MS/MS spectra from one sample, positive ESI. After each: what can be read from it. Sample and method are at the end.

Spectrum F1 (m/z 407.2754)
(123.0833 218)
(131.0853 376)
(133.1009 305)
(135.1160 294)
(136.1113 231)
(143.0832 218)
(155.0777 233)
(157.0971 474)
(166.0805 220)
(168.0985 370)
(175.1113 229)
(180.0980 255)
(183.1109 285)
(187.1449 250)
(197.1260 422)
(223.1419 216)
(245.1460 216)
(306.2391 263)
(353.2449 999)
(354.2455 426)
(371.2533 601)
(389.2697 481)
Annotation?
Ion formula C24H39O5+; adduct and structure open. Some main peaks are unassigned, so the spectrum may be mixed. Retention time: 387 s.

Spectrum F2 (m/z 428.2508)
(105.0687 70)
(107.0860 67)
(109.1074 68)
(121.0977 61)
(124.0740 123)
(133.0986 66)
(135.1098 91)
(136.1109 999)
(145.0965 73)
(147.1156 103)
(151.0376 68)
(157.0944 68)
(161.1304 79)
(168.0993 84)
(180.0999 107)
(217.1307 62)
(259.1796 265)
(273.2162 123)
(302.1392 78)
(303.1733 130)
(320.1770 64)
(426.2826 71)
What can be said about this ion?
Low-mass fragments fit 147.1156 C11H15+, 136.1109 C9H14N+, 105.0687 C8H9+. Retention time: 389 s.

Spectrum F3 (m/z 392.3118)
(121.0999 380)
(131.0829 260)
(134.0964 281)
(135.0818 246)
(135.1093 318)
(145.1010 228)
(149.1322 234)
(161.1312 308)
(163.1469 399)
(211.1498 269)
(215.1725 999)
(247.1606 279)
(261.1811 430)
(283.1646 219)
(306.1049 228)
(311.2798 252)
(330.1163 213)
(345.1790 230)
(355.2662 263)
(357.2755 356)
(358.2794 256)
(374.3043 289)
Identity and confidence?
Best ion formula, uncertain: C24H42NO3+. Some main peaks are unassigned, so the spectrum may be mixed. Retention time: 390 s.

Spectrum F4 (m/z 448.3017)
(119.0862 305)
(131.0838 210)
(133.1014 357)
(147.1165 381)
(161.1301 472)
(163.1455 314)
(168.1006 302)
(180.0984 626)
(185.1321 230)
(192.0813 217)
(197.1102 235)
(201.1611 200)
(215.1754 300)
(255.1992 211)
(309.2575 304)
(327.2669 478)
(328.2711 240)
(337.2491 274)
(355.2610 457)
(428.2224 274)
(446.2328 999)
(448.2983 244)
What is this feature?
Best ion formula, uncertain: C26H42NO5+. Confidence 0.76. Retention time: 390 s.
Fragment ions: m/z 448.2983 precursor; m/z 355.2610 C24H35O2+; m/z 337.2491 C24H33O+; m/z 327.2669 C23H35O+; m/z 309.2575 C23H33+; m/z 201.1611 C15H21+; m/z 185.1321 C14H17+; m/z 168.1006 C9H14NO2+; m/z 147.1165 C11H15+; m/z 133.1014 C10H13+; m/z 131.0838 C10H11+

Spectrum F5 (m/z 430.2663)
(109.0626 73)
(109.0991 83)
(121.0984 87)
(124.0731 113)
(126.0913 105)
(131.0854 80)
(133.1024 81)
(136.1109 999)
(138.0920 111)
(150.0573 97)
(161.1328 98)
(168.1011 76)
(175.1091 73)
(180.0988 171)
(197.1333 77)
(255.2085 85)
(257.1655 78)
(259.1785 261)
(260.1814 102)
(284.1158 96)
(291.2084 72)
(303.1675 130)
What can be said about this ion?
Low-mass fragments fit 136.1109 C9H14N+, 131.0854 C10H11+, 126.0913 C7H12NO+. Retention time: 395 s.

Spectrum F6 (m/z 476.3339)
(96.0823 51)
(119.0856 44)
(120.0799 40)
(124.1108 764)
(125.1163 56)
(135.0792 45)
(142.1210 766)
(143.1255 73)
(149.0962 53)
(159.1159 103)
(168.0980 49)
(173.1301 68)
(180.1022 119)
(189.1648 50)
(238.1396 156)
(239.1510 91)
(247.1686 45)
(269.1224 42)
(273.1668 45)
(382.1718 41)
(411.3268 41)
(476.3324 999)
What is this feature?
Best ion formula, uncertain: C28H46NO5+. Confidence 0.76. Retention time: 399 s.
Fragment ions: m/z 476.3324 precursor; m/z 273.1668 C14H25O5+; m/z 247.1686 C16H23O2+; m/z 239.1510 C13H21NO3+•; m/z 173.1301 C13H17+; m/z 159.1159 C12H15+; m/z 149.0962 C10H13O+; m/z 142.1210 C8H16NO+; m/z 135.0792 C9H11O+; m/z 124.1108 C8H14N+; m/z 120.0799 C8H10N+; m/z 119.0856 C9H11+

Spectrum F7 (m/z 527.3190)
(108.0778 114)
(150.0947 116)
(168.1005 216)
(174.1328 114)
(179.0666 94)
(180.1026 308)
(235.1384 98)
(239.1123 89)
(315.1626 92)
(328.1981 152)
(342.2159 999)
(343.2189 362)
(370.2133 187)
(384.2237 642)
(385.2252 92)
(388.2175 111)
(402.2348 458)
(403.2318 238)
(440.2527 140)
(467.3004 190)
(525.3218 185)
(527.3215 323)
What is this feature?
Best ion formula, uncertain: C29H43N4O5+. This scan alone may not settle the call. Confidence 0.71. Retention time: 404 s.
Fragment ions: m/z 527.3215 precursor; m/z 467.3004 C27H39N4O3+; m/z 440.2527 C25H34N3O4+; m/z 403.2318 C21H31N4O4+; m/z 402.2348 C22H32N3O4+; m/z 384.2237 C22H30N3O3+; m/z 370.2133 C26H28NO+; m/z 342.2159 C20H28N3O2+; m/z 328.1981 C19H26N3O2+; m/z 315.1626 C13H23N4O5+; m/z 239.1123 C10H15N4O3+; m/z 235.1384 C8H19N4O4+; m/z 168.1005 C9H14NO2+

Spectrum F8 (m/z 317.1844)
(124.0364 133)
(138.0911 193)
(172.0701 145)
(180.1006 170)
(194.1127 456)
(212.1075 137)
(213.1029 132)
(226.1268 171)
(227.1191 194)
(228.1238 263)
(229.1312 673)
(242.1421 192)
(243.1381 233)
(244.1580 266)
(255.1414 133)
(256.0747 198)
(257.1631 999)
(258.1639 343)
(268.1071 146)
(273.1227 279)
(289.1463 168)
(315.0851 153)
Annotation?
Ion C18H25N2O3+, likely [M+H]+ of C18H24N2O3; structure open. Retention time: 408 s.

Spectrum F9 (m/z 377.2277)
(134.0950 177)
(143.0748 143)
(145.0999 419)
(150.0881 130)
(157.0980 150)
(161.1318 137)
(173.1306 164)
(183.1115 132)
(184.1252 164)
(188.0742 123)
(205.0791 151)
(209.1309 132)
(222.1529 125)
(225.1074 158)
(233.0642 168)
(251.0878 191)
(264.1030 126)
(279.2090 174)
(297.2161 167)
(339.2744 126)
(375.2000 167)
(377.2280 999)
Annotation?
Low-mass fragments fit 161.1318 C12H17+, 145.0999 C11H13+, 134.0950 C9H12N+. Retention time: 409 s.

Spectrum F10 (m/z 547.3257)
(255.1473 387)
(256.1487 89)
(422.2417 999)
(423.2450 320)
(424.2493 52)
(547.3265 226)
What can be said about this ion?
Ion C32H43N4O4+, likely [M+H]+ of C32H42N4O4; structure open. Likely class: Tetrapyrroles and derivatives. Confidence 0.80. Retention time: 412 s.
Fragment ions: m/z 547.3265 precursor; m/z 422.2417 C25H32N3O3+; m/z 255.1473 C16H19N2O+

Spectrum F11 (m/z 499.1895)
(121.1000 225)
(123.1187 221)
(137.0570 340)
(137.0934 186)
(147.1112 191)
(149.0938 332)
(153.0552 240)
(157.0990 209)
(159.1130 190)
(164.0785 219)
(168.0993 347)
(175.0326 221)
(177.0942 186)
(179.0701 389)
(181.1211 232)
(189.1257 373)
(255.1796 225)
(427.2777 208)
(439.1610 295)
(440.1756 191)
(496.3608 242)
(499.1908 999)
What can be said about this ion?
Best ion formula, uncertain: C25H32NaO9+. This scan alone may not settle the call. Retention time: 412 s.

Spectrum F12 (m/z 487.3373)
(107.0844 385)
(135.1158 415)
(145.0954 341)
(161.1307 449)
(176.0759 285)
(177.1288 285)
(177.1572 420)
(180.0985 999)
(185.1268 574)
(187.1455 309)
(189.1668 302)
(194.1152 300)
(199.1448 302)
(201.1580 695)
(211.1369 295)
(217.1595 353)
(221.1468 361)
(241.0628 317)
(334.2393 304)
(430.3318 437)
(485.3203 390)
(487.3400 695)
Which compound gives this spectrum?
Best ion formula, uncertain: C30H47O5+. Retention time: 412 s.

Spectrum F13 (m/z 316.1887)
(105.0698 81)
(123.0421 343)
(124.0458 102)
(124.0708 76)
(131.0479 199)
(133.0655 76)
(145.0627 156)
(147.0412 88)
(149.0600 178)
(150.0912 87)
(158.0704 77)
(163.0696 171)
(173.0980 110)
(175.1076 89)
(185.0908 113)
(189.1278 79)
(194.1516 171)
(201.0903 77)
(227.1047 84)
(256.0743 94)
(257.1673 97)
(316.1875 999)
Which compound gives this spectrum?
Ion C19H26NO3+, likely [M+H]+ of C19H25NO3; structure open. Retention time: 413 s.

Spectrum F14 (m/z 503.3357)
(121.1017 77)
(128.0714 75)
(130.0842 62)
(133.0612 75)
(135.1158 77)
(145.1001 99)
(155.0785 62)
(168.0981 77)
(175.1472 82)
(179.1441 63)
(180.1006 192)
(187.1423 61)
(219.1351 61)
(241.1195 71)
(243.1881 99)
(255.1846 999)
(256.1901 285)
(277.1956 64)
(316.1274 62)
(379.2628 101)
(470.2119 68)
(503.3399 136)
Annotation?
Low-mass fragments fit 145.1001 C11H13+, 135.1158 C10H15+. Retention time: 417 s.

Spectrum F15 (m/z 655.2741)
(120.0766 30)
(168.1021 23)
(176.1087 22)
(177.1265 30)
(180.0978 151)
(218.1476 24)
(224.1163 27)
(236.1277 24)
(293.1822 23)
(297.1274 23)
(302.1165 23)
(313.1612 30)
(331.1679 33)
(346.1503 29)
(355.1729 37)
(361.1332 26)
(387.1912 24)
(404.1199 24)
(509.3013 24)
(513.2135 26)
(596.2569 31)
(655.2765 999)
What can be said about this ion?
Neutral losses: C12H20O10 to 331.1679. Retention time: 418 s.

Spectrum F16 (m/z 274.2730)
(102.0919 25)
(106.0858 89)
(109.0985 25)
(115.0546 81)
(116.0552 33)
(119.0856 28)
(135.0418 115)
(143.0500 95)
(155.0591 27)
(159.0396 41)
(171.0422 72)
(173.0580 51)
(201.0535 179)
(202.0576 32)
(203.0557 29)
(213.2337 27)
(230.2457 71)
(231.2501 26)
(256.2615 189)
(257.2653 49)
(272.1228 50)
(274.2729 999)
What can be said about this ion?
Best ion formula, uncertain: C16H36NO2+. Retention time: 420 s.

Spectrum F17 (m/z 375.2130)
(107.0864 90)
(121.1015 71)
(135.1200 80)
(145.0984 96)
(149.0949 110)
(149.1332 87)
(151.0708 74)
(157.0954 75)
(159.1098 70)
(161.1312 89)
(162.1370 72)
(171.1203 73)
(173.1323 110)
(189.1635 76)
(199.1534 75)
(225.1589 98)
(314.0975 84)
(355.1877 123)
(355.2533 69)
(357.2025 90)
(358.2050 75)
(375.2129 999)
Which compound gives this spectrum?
Best ion formula, uncertain: C20H32NaO5+. This scan alone may not settle the call. Retention time: 420 s.

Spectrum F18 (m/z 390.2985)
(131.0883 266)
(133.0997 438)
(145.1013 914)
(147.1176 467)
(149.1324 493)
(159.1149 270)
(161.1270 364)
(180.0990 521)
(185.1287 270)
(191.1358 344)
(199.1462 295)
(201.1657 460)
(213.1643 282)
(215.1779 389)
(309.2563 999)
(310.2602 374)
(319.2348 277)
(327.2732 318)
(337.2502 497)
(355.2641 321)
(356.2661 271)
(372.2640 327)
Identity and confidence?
Best ion formula, uncertain: C24H40NO3+. This scan alone may not settle the call. Retention time: 420 s.

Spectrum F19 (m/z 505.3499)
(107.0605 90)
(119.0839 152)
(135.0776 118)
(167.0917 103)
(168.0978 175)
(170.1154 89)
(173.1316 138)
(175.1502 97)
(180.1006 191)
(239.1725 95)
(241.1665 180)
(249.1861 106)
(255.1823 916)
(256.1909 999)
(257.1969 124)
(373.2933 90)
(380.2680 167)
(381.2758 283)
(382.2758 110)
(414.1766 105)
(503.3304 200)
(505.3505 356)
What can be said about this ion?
Low-mass fragments fit 173.1316 C13H17+. Retention time: 421 s.

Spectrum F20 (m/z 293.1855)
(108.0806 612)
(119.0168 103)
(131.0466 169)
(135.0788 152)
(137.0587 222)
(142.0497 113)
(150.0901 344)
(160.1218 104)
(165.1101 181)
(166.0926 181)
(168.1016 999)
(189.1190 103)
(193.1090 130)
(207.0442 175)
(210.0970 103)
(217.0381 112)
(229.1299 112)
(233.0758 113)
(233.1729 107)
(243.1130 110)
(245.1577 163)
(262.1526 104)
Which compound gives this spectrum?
Ion C16H25N2O3+, likely [M+H]+ of C16H24N2O3; structure open. This scan alone may not settle the call. Confidence 0.74. Retention time: 421 s.
Fragment ions: m/z 210.0970 C10H14N2O3+•; m/z 193.1090 C11H15NO2+•; m/z 168.1016 C9H14NO2+; m/z 150.0901 C9H12NO+; m/z 142.0497 C6H8NO3+; m/z 137.0587 C8H9O2+; m/z 135.0788 C9H11O+; m/z 108.0806 C7H10N+

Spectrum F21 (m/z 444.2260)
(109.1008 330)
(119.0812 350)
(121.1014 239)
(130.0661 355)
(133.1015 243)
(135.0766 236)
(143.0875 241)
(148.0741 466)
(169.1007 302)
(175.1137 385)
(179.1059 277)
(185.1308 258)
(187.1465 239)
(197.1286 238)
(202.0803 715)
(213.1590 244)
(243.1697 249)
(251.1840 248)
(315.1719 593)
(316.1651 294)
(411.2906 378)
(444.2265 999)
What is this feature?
Low-mass fragments fit 169.1007 C13H13+, 121.1014 C9H13+, 109.1008 C8H13+. Retention time: 424 s.

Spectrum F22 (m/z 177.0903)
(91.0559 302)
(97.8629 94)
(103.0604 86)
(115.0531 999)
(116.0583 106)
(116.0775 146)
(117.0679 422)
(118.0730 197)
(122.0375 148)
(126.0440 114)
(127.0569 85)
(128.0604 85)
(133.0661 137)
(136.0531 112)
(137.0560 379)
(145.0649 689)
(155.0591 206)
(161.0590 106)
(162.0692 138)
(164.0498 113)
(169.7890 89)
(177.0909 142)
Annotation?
Best ion formula, uncertain: C11H13O2+. This scan alone may not settle the call. Confidence 0.89. Retention time: 425 s.
Fragment ions: m/z 177.0909 precursor; m/z 161.0590 C10H9O2+; m/z 145.0649 C10H9O+; m/z 117.0679 C9H9+; m/z 115.0531 C9H7+

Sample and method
Organism: Homo sapiens
Mass spectrometer: maXis
Study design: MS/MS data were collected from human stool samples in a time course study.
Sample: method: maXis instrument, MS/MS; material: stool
Data set: Human Stool Study from Human Stool
MassIVE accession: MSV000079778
